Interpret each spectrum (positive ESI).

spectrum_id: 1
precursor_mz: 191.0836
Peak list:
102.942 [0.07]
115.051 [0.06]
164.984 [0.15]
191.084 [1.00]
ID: Best ion formula, uncertain: C15H11+. May be an in-source fragment. Retention time: 331 s.

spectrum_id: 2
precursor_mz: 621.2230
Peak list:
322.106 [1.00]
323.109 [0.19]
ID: Best ion formula, uncertain: C34H34N2NaO8+. Retention time: 365 s.

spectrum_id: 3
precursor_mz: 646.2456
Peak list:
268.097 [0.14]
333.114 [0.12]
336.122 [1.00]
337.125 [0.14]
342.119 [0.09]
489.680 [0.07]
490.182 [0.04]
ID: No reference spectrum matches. Candidate ion formulas, none certain: C32H40NO13+ 0.11. Retention time: 395 s.

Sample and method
Sample origin: Homo sapiens
Mass spectrometer: maXis
Preparation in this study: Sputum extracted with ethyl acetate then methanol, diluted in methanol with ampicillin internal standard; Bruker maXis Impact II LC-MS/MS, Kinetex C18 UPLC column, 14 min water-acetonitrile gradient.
This injection: material: sputum; method: Bruker maXis Impact II, C18 reversed-phase LC-MS/MS; extract: ethyl acetate and methanol; clinical group: cystic fibrosis
Dataset: Longitudinal CF Sputum Samples
Repository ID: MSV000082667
